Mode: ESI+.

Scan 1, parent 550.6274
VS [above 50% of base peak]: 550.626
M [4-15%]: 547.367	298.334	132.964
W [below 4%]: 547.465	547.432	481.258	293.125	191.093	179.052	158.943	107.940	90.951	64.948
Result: Likely inorganic or metal-containing ion. This scan alone may not settle the call. Confidence 0.78. Elutes at 8.1 min.

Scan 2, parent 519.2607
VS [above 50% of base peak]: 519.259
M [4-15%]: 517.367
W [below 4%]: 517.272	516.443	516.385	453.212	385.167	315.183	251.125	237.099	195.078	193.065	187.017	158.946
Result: Tentative composition C27H34F3N4O3+. This scan alone may not settle the call. Elutes at 8.8 min.

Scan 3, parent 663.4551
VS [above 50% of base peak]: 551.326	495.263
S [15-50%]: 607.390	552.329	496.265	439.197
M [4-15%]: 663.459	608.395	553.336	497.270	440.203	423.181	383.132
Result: Ion formula C42H64O4P+; adduct and structure open. This scan alone may not settle the call. Elutes at 8.4 min.

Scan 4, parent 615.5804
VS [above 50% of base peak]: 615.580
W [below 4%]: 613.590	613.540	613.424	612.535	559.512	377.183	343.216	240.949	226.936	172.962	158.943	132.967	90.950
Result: Likely inorganic or metal-containing ion. Confidence 0.65. Elutes at 8.8 min.

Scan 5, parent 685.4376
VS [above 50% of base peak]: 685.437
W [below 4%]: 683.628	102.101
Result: Ion formula C42H63NaO4P+; adduct and structure open. This ion alone may not settle the call. Elutes at 7.9 min.

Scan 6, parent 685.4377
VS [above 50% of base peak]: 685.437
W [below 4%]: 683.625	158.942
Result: Ion formula C42H63NaO4P+; adduct and structure open. This ion alone may not settle the call. Elutes at 7.9 min.

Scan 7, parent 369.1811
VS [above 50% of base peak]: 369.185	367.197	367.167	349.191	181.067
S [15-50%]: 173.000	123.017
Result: Tentative composition C21H25N2O4+. Elutes at 8.1 min.

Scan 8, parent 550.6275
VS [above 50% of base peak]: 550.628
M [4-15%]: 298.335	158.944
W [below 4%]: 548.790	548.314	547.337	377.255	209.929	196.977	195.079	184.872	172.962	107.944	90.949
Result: Likely inorganic or metal-containing ion. This scan alone may not settle the call. Confidence 0.77. Elutes at 9.1 min.

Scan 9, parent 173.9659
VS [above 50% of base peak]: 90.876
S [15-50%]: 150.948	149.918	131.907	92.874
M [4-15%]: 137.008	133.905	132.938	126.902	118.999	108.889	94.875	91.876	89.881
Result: Likely inorganic or metal-containing ion. Confidence 0.80. Elutes at 9.5 min.

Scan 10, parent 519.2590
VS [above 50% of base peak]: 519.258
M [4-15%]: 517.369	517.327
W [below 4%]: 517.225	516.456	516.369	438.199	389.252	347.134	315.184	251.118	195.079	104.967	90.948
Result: Tentative composition C27H34F3N4O3+. Elutes at 8.7 min.

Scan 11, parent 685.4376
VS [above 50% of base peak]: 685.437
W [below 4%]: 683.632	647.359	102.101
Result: Ion formula C42H63NaO4P+; adduct and structure open. This ion alone may not settle the call. Elutes at 7.9 min.

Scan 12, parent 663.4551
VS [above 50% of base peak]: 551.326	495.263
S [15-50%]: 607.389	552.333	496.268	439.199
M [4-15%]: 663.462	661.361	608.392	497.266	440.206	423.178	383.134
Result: Ion formula C42H64O4P+; adduct and structure open. This scan alone may not settle the call. Elutes at 8.4 min.

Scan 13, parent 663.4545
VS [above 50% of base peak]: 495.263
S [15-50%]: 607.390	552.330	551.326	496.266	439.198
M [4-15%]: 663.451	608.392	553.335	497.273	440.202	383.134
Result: Ion formula C42H64O4P+; adduct and structure open. This scan alone may not settle the call. Elutes at 8.4 min.

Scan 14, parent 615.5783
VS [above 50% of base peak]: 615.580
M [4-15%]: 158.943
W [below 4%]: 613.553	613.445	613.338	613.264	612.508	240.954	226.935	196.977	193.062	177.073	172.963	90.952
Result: Likely inorganic or metal-containing ion. Confidence 0.65. Elutes at 8.8 min.

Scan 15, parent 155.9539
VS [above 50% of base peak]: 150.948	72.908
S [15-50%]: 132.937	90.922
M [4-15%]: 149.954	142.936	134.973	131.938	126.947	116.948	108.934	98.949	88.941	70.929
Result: Likely inorganic or metal-containing ion. Confidence 0.80. Elutes at 9.5 min.

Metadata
Instrument: impact HD
Sample: run type: pooled QC
Dataset: Human Skin Microbiome Isolates
